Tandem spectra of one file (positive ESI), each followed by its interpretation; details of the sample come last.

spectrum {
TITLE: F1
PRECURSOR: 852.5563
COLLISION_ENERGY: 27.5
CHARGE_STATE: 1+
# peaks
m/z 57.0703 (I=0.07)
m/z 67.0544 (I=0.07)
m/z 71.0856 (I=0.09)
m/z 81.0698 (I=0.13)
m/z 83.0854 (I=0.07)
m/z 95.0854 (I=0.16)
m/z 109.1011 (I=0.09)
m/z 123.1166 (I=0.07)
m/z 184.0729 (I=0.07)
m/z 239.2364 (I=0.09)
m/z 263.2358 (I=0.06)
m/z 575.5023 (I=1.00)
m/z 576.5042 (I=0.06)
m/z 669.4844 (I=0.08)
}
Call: Tentatively the lipid PI 34:2 (C43H79O13P, [M+NH4]+). Estimated probability 0.56. It comes off at 15.0 min.
Annotated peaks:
- 57.0703 = C4H9+
- 67.0544 = C5H7+
- 71.0856 = C5H11+
- 81.0698 = C6H9+
- 83.0854 = C6H11+
- 95.0854 = C7H11+
- 109.1011 = C8H13+
- 123.1166 = C9H15+
- 239.2364 = C16H31O+
- 263.2358 = C18H31O+
- 575.5023 = C37H67O4+
- 669.4844 = C38H70O7P+

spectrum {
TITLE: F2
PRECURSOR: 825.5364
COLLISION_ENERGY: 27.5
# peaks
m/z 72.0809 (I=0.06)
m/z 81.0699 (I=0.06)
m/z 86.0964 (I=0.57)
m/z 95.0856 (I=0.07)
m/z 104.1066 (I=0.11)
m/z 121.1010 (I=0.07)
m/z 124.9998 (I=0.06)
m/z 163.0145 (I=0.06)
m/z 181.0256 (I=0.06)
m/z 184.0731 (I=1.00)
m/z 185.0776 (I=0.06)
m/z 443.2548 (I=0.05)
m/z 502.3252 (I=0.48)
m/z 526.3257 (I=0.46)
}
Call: Likely the lipid PS 38:6 (C44H74NO10P, [M+NH4]+). Estimated probability 0.74. It comes off at 15.0 min.
Annotated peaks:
- 72.0809 = C4H10N+
- 81.0699 = C6H9+
- 86.0964 = C5H12N+
- 95.0856 = C7H11+
- 104.1066 = C5H14NO+
- 121.1010 = C9H13+
- 124.9998 = C2H6O4P+
- 181.0256 = C5H10O5P+

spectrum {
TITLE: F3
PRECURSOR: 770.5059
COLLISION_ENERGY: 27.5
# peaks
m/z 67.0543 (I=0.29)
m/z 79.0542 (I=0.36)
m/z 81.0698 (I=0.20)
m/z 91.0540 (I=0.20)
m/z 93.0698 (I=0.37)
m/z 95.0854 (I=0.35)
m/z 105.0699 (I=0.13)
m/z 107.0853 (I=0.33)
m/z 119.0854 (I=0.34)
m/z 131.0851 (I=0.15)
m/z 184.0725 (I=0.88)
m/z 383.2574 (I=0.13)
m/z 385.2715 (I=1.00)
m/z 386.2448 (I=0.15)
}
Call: Best ion formula, uncertain: C45H73NO7P+. Likely class: Glycerophospholipids. Estimated probability 0.90. It comes off at 15.0 min.
Annotated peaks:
- 67.0543 = C5H7+
- 79.0542 = C6H7+
- 81.0698 = C6H9+
- 91.0540 = C7H7+
- 93.0698 = C7H9+
- 95.0854 = C7H11+
- 105.0699 = C8H9+
- 107.0853 = C8H11+
- 119.0854 = C9H11+
- 131.0851 = C10H11+
- 383.2574 = C25H35O3+
- 385.2715 = C18H42O6P+
- 386.2448 = C20H37NO4P+

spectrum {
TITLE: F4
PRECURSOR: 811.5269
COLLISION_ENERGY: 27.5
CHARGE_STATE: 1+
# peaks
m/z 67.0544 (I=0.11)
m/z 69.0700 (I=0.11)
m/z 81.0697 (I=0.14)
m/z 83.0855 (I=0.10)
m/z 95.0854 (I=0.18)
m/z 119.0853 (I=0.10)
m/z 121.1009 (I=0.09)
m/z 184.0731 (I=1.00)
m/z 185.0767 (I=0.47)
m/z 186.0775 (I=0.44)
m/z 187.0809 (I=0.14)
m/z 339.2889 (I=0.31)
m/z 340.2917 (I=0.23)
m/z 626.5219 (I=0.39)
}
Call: Composition C44H77NO10P+; not identified further. Likely class: Glycerophospholipids. The selected precursor is its M+1 isotope peak. Estimated probability 0.94. It comes off at 15.0 min.

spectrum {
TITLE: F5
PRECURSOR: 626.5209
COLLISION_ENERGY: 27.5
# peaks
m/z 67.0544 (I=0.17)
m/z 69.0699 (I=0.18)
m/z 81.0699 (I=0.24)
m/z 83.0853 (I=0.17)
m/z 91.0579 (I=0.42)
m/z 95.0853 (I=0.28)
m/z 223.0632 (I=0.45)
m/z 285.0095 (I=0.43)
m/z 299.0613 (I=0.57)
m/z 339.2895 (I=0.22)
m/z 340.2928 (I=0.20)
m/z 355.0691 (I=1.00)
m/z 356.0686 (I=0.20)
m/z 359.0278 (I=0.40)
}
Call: Likely siloxane background ion. Estimated probability 0.95. The spectrum may be mixed. It comes off at 15.0 min.

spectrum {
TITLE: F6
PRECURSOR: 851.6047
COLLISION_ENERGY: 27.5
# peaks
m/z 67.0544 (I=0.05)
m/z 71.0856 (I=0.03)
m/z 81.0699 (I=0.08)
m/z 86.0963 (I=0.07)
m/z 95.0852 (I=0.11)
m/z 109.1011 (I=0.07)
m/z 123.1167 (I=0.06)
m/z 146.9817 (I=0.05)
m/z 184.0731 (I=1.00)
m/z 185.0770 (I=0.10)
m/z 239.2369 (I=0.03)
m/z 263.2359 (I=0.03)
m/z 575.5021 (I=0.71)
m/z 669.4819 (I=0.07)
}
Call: Fragments with one fitting formula: 123.1167 C9H15+, 109.1011 C8H13+, 95.0852 C7H11+, 86.0963 C5H12N+, 81.0699 C6H9+. No formula scored well. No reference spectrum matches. It comes off at 15.0 min.

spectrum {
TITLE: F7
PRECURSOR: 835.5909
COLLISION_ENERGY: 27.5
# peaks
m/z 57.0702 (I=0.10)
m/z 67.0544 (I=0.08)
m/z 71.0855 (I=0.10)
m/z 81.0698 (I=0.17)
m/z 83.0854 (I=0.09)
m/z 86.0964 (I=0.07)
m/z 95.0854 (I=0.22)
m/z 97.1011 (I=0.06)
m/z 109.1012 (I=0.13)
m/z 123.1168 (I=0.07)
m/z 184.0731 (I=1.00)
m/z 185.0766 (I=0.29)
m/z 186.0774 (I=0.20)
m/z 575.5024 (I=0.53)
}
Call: Best ion formula, uncertain: C47H84N2O8P+. The spectrum may be mixed. It comes off at 15.0 min.
Annotated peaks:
- 57.0702 = C4H9+
- 67.0544 = C5H7+
- 71.0855 = C5H11+
- 81.0698 = C6H9+
- 83.0854 = C6H11+
- 86.0964 = C5H12N+
- 95.0854 = C7H11+
- 97.1011 = C7H13+
- 109.1012 = C8H13+
- 123.1168 = C9H15+
- 575.5024 = C37H67O4+

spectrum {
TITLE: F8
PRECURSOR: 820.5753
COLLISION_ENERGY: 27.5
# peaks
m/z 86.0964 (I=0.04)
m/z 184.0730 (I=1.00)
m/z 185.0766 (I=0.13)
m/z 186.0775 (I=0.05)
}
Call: Best ion formula, uncertain: C47H81NO8P+. It comes off at 15.0 min.

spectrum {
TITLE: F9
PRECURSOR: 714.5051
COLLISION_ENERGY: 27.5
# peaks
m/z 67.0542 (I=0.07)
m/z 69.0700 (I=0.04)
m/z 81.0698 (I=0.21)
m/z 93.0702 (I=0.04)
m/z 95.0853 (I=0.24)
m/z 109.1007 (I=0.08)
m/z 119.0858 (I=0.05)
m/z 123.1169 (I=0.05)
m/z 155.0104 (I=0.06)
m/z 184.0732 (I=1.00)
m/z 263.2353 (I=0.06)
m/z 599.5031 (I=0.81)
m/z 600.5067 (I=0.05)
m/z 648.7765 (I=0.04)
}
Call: Best ion formula, uncertain: C39H73NO8P+. The call may need more than this one scan. Estimated probability 0.77. It comes off at 15.0 min.
Annotated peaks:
- 67.0542 = C5H7+
- 69.0700 = C5H9+
- 81.0698 = C6H9+
- 93.0702 = C7H9+
- 95.0853 = C7H11+
- 109.1007 = C8H13+
- 119.0858 = C9H11+
- 123.1169 = C9H15+
- 155.0104 = C3H8O5P+

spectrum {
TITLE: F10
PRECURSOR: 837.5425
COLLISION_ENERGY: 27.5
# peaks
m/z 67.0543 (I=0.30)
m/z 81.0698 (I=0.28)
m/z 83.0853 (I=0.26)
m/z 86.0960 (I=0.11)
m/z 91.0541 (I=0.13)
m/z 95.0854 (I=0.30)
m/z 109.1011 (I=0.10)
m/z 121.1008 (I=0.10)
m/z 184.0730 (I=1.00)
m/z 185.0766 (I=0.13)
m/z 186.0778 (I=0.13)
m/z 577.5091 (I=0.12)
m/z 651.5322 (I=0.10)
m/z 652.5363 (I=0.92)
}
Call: Fragments with one fitting formula: 121.1008 C9H13+, 109.1011 C8H13+, 95.0854 C7H11+, 91.0541 C7H7+, 86.0960 C5H12N+, 83.0853 C6H11+, 81.0698 C6H9+, 67.0543 C5H7+. No formula scored well. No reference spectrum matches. It comes off at 15.1 min.

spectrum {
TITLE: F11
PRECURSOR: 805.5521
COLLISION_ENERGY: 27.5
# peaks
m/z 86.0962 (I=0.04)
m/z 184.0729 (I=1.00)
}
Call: Likely the lipid PC 38:7 (C46H78NO8P, [M+H]+). The selected precursor is its M+1 isotope peak. Estimated probability 0.87. It comes off at 15.1 min.

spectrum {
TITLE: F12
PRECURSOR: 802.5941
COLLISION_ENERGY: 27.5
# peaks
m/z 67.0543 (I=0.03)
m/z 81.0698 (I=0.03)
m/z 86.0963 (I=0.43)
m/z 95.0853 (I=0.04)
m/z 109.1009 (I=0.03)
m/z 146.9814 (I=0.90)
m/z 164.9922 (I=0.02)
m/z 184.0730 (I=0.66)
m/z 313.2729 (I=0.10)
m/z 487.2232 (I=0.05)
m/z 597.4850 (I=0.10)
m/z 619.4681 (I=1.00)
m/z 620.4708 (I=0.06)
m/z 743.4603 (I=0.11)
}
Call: Tentatively the lipid PC 36:2;O (C44H84NO9P, [M+H]+). The call may need more than this one scan. Estimated probability 0.56. The spectrum may be mixed. It comes off at 15.1 min.
Annotated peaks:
- 86.0963 = C5H12N+
- 313.2729 = C19H37O3+
- 597.4850 = C32H70O7P+
- 619.4681 = C34H68O7P+

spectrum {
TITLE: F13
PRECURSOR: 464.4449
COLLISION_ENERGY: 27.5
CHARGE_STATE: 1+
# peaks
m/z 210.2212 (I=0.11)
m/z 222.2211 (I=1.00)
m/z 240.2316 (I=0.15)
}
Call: Tentatively the lipid Cer 30:1;O2 (C30H59NO3, [M+H-H2O]+). Estimated probability 0.62. It comes off at 15.2 min.
Annotated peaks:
- 210.2212 = C14H28N+
- 222.2211 = C15H28N+
- 240.2316 = C15H30NO+

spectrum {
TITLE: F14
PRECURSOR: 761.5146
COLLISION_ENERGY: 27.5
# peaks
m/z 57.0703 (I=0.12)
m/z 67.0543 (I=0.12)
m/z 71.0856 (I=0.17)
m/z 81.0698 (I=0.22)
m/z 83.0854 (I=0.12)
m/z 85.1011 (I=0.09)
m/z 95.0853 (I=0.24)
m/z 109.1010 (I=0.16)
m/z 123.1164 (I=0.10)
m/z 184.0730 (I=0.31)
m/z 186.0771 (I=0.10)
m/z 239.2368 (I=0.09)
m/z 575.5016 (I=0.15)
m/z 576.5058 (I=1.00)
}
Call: Fragments with one fitting formula: 123.1164 C9H15+, 109.1010 C8H13+, 95.0853 C7H11+, 85.1011 C6H13+, 83.0854 C6H11+, 81.0698 C6H9+, 71.0856 C5H11+, 67.0543 C5H7+, 57.0703 C4H9+. No formula scored well. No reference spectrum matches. It comes off at 15.2 min.

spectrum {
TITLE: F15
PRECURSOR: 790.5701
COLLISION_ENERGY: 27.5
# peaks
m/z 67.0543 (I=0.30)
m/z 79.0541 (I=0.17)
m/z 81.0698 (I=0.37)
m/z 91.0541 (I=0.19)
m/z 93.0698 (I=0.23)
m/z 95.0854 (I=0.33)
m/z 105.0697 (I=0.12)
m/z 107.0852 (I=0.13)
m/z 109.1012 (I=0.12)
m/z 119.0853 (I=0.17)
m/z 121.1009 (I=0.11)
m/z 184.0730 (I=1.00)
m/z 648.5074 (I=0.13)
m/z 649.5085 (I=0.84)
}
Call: Likely the lipid PC O-38:7 (C46H80NO7P, [M+H]+). This scan alone may not settle the call. Estimated probability 0.85. The spectrum may be mixed. It comes off at 15.2 min.
Annotated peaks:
- 67.0543 = C5H7+
- 79.0541 = C6H7+
- 81.0698 = C6H9+
- 91.0541 = C7H7+
- 93.0698 = C7H9+
- 95.0854 = C7H11+
- 105.0697 = C8H9+
- 107.0852 = C8H11+
- 109.1012 = C8H13+
- 119.0853 = C9H11+
- 121.1009 = C9H13+

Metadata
MS platform: Thermo Q Exactive Orbitrap
Method: positive mode
Run type: pooled QC
Run details: sample source: Heart; genotype: CHCHD10 S55L Het; material: Heart; chromatography: Reversed phase; Imtakt Cadenza CD-C18 (150 x 2.1mm, 3um)
Study: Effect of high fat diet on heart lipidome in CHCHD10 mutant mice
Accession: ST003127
